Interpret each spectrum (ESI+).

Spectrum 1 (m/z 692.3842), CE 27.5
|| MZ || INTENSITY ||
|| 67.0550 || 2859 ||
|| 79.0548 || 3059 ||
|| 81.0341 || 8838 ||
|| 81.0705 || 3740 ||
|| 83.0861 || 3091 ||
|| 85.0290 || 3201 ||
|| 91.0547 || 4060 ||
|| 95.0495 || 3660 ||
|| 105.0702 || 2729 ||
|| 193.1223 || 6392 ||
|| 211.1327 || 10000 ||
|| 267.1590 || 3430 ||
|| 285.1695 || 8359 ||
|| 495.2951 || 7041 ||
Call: Tentatively the lipid MGDG 24:4;O4 (C33H54O14, [M+NH4]+). Estimated probability 0.56.
Fragment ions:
- 495.2951 = C27H43O8+ (loss of C6H15NO6)
- 285.1695 = C15H25O5+
- 267.1590 = C15H23O4+
- 211.1327 = C12H19O3+
- 193.1223 = C12H17O2+
- 105.0702 = C8H9+
- 95.0495 = C6H7O+
- 91.0547 = C7H7+
- 85.0290 = C4H5O2+
- 83.0861 = C6H11+
- 81.0705 = C6H9+
- 81.0341 = C5H5O+
- 79.0548 = C6H7+
- 67.0550 = C5H7+

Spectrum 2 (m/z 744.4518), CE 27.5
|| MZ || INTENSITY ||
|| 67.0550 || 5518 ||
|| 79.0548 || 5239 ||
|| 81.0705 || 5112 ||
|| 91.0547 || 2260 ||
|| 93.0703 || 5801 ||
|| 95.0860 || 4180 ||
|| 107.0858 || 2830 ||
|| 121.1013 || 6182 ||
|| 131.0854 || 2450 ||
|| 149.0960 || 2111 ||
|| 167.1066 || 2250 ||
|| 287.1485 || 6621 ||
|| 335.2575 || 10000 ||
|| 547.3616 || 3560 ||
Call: Likely formula C38H62O13 ([M+NH4]+, ion C38H66NO13+). Estimated probability 0.81.
Fragment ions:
- 547.3616 = C32H51O7+ (loss of C6H15NO6)
- 335.2575 = C21H35O3+
- 287.1485 = C14H23O6+
- 167.1066 = C10H15O2+
- 149.0960 = C10H13O+
- 131.0854 = C10H11+
- 121.1013 = C9H13+
- 107.0858 = C8H11+
- 95.0860 = C7H11+
- 93.0703 = C7H9+
- 91.0547 = C7H7+
- 81.0705 = C6H9+
- 79.0548 = C6H7+
- 67.0550 = C5H7+

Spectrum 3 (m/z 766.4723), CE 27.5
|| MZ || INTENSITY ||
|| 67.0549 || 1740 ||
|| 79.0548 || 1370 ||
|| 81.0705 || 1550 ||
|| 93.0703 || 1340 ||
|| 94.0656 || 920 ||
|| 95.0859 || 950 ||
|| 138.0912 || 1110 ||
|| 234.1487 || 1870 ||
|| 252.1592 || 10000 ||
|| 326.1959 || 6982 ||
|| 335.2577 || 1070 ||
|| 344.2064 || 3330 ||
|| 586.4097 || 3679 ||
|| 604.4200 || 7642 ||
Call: Ion formula probably C41H68NO12+. Estimated probability 0.68.
Fragment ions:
- 604.4200 = C35H58NO7+ (loss of C6H10O5)
- 586.4097 = C35H56NO6+ (loss of C6H12O6)
- 344.2064 = C17H30NO6+
- 335.2577 = C21H35O3+
- 326.1959 = C17H28NO5+
- 252.1592 = C14H22NO3+
- 234.1487 = C14H20NO2+
- 138.0912 = C8H12NO+
- 95.0859 = C7H11+
- 94.0656 = C6H8N+
- 93.0703 = C7H9+
- 81.0705 = C6H9+
- 79.0548 = C6H7+
- 67.0549 = C5H7+

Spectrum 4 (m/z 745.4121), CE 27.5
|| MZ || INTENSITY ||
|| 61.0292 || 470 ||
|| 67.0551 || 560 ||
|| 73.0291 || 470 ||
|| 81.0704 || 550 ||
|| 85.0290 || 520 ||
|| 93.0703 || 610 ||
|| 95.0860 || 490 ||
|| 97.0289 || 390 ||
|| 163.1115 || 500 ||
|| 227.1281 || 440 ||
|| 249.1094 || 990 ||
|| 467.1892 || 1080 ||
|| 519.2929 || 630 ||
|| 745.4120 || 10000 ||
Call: Likely formula C39H62O12 ([M+Na]+, ion C39H62NaO12+). Estimated probability 0.78.
Fragment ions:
- 745.4120 = C39H62NaO12+ precursor
- 519.2929 = C27H44NaO8+
- 467.1892 = C21H32NaO10+
- 249.1094 = C12H18NaO4+
- 227.1281 = C12H19O4+
- 163.1115 = C11H15O+
- 97.0289 = C5H5O2+
- 95.0860 = C7H11+
- 93.0703 = C7H9+
- 85.0290 = C4H5O2+
- 81.0704 = C6H9+
- 73.0291 = C3H5O2+
- 67.0551 = C5H7+
- 61.0292 = C2H5O2+

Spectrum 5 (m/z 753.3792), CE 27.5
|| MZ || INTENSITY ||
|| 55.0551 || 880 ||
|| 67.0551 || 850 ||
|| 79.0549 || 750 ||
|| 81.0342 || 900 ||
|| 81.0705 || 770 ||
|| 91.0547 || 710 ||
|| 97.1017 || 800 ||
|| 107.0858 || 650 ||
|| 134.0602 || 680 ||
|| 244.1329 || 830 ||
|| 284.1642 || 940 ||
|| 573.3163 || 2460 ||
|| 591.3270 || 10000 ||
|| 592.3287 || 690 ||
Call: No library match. No formula scored well. Precursor loses C6H10O5 to 591.3270, C6H12O6 to 573.3163. By mass alone: 107.0858 C8H11+, 97.1017 C7H13+, 91.0547 C7H7+.

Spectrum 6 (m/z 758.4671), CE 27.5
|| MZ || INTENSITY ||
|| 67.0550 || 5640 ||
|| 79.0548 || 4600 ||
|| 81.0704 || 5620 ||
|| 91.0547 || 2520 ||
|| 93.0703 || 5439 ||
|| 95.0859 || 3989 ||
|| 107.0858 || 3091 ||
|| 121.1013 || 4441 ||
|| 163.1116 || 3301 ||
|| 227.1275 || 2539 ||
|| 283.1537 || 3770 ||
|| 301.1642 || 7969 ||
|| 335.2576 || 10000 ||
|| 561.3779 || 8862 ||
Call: Likely formula C39H64O13 ([M+NH4]+, ion C39H68NO13+). Estimated probability 0.73.
Fragment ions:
- 561.3779 = C33H53O7+ (loss of C6H15NO6)
- 335.2576 = C21H35O3+
- 301.1642 = C15H25O6+
- 283.1537 = C15H23O5+
- 227.1275 = C12H19O4+
- 163.1116 = C11H15O+
- 121.1013 = C9H13+
- 107.0858 = C8H11+
- 95.0859 = C7H11+
- 93.0703 = C7H9+
- 91.0547 = C7H7+
- 81.0704 = C6H9+
- 79.0548 = C6H7+
- 67.0550 = C5H7+

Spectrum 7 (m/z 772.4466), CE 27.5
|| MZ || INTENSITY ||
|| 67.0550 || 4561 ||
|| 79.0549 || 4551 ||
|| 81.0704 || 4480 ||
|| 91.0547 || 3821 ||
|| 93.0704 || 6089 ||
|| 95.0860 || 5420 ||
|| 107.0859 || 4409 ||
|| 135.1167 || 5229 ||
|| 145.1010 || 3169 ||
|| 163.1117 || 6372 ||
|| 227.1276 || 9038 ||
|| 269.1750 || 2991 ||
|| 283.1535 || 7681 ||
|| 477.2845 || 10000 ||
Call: Likely formula C39H62O14 ([M+NH4]+, ion C39H66NO14+). Estimated probability 0.82.
Fragment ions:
- 477.2845 = C27H41O7+
- 283.1535 = C15H23O5+
- 269.1750 = C15H25O4+
- 227.1276 = C12H19O4+
- 163.1117 = C11H15O+
- 145.1010 = C11H13+
- 135.1167 = C10H15+
- 107.0859 = C8H11+
- 95.0860 = C7H11+
- 93.0704 = C7H9+
- 91.0547 = C7H7+
- 81.0704 = C6H9+
- 79.0549 = C6H7+
- 67.0550 = C5H7+

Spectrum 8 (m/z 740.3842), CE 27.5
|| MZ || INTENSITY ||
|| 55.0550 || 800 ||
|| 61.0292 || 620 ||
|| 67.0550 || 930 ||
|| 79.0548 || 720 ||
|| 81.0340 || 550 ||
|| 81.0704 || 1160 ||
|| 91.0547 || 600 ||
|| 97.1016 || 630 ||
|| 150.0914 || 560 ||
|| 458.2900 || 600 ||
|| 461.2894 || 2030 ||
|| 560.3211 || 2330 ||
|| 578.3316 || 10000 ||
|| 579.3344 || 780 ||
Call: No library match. Tentative formulas, best first: C37H58NO14+ (78% of fragment height). Top candidate: [M+NH4]+ of C37H54O14. Assuming C37H58NO14+: main product ions: 578.3316 C31H48NO9+, 560.3211 C31H46NO8+, 461.2894 C27H41O6+, 458.2900 C27H40NO5+, 150.0914 C9H12NO+, 97.1016 C7H13+, 91.0547 C7H7+, 81.0704 C6H9+, 81.0340 C5H5O+, 79.0548 C6H7+, 67.0550 C5H7+, 61.0292 C2H5O2+, 55.0550 C4H7+. Precursor loses C6H10O5 to 578.3316, C6H12O6 to 560.3211.

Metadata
Study organism: Cyperus rotundus
Mass spectrometer: Q Exactive
Title: Reference metabolome of Cyperus rotundus, several tissues, redundant spectra removed
